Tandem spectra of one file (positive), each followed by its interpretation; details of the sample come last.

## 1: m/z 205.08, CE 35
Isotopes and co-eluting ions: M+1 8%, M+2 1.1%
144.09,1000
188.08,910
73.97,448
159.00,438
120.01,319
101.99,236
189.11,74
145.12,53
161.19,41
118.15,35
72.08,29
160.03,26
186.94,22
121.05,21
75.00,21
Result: Best ion formula, uncertain: C7H13N2O5+. This spectrum alone may not be enough to confirm it. Retention time: 12.0 min.

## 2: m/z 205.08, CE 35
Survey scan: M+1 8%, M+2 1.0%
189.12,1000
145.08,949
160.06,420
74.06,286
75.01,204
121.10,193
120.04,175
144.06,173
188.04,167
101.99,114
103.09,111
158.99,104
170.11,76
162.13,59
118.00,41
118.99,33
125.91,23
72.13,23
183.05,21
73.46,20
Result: Best ion formula, uncertain: C7H13N2O5+. This spectrum alone may not be enough to confirm it. Retention time: 11.9 min.

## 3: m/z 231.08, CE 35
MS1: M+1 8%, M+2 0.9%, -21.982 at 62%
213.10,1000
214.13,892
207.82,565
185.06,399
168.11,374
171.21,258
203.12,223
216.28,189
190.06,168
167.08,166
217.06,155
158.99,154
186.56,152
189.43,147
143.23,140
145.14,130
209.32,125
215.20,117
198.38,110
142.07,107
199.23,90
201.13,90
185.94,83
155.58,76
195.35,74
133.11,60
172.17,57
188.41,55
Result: Best ion formula, uncertain: C14H15OS+. This spectrum alone may not be enough to confirm it. Retention time: 11.9 min.

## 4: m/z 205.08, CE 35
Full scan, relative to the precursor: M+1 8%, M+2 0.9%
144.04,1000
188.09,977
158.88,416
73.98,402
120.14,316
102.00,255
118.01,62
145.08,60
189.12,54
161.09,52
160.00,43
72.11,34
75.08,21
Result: Best ion formula, uncertain: C7H13N2O5+. This spectrum alone may not be enough to confirm it. Retention time: 11.9 min.

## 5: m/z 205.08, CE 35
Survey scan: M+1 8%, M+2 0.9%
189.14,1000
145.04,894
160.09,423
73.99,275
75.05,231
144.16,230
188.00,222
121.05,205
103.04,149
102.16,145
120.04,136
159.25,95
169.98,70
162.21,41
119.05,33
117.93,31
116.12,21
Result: Best ion formula, uncertain: C7H13N2O5+. This spectrum alone may not be enough to confirm it. Retention time: 11.9 min.

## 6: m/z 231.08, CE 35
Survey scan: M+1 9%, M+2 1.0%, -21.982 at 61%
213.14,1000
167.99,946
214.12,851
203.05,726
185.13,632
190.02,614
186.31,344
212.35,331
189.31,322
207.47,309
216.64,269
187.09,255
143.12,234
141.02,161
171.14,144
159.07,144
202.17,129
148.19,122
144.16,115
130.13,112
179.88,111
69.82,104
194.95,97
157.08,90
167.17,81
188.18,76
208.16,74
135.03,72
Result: Best ion formula, uncertain: C14H15OS+. This spectrum alone may not be enough to confirm it. Retention time: 12.0 min.

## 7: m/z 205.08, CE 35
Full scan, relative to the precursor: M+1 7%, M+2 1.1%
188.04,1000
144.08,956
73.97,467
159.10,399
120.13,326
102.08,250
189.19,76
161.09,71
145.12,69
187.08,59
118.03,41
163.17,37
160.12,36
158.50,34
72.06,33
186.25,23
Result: Best ion formula, uncertain: C7H13N2O5+. This spectrum alone may not be enough to confirm it. Retention time: 12.1 min.

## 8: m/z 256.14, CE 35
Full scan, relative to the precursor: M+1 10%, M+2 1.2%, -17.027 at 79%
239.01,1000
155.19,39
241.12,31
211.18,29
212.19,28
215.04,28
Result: Best ion formula, uncertain: C9H22NO7+. This spectrum alone may not be enough to confirm it. Retention time: 12.2 min.

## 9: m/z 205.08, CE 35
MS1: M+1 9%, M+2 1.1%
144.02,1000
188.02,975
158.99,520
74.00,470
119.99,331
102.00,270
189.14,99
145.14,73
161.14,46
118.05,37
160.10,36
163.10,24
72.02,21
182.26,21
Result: Best ion formula, uncertain: C7H13N2O5+. This spectrum alone may not be enough to confirm it. Retention time: 12.1 min.

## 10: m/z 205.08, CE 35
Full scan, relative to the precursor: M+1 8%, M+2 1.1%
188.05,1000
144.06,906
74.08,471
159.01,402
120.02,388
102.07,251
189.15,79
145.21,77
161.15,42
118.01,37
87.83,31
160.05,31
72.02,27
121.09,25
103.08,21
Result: Best ion formula, uncertain: C7H13N2O5+. This spectrum alone may not be enough to confirm it. Retention time: 12.0 min.

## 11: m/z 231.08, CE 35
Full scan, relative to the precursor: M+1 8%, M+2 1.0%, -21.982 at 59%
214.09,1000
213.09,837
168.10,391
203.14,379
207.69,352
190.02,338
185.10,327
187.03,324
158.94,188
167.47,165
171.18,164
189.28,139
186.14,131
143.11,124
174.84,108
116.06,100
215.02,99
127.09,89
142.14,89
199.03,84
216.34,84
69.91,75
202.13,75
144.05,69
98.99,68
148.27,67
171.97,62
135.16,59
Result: Best ion formula, uncertain: C14H15OS+. This spectrum alone may not be enough to confirm it. Retention time: 11.9 min.

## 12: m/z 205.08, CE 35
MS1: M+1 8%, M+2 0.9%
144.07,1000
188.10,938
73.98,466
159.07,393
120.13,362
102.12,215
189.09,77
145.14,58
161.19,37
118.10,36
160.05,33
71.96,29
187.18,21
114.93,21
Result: Best ion formula, uncertain: C7H13N2O5+. This spectrum alone may not be enough to confirm it. Retention time: 11.9 min.

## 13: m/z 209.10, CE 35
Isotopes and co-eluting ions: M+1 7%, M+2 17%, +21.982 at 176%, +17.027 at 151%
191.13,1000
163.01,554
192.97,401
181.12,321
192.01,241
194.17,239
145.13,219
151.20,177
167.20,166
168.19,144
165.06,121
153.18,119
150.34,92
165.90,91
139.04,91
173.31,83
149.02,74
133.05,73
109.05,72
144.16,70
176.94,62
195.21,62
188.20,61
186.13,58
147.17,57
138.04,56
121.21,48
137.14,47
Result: Best ion formula, uncertain: C9H13N4O2+. This spectrum alone may not be enough to confirm it. Retention time: 11.9 min.

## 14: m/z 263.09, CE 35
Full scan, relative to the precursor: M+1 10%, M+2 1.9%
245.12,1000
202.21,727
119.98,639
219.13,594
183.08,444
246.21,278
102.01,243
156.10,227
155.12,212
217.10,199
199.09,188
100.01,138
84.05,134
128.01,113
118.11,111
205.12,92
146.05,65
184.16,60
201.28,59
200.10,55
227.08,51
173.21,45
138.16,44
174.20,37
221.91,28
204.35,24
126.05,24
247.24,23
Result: Best ion formula, uncertain: C10H16FN2O3S+. This spectrum alone may not be enough to confirm it. Retention time: 12.2 min.

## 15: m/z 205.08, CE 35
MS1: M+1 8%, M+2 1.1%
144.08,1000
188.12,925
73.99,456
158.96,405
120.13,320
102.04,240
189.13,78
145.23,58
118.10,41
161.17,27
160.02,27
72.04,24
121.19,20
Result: Best ion formula, uncertain: C7H13N2O5+. This spectrum alone may not be enough to confirm it. Retention time: 12.0 min.

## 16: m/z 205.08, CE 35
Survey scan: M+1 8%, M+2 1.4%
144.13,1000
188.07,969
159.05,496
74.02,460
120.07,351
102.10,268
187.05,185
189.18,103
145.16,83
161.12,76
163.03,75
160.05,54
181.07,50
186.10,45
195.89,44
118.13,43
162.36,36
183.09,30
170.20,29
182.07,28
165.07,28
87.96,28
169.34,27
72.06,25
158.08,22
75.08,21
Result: Best ion formula, uncertain: C7H13N2O5+. This spectrum alone may not be enough to confirm it. Retention time: 12.1 min.

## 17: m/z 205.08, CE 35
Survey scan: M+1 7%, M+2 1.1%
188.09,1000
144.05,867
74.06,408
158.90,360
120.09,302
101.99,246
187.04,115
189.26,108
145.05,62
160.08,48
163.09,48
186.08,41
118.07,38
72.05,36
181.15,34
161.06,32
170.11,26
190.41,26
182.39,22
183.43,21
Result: Best ion formula, uncertain: C7H13N2O5+. This spectrum alone may not be enough to confirm it. Retention time: 12.1 min.

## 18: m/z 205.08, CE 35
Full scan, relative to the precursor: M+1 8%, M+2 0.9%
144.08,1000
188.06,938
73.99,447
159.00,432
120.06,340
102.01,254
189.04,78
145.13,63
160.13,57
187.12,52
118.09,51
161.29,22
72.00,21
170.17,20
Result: Best ion formula, uncertain: C7H13N2O5+. This spectrum alone may not be enough to confirm it. Retention time: 11.9 min.

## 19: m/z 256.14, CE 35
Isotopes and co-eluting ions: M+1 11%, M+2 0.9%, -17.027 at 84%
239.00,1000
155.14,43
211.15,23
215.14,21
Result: Best ion formula, uncertain: C9H22NO7+. This spectrum alone may not be enough to confirm it. Retention time: 12.1 min.

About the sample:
Listed for the study as a whole: Medicago truncatula, blank sample
Instrument: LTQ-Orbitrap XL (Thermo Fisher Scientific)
This injection: treatment: Unlabeled; organism: Medicago truncatula; cultivar: Jemalong A17; tissue: shoot
Study: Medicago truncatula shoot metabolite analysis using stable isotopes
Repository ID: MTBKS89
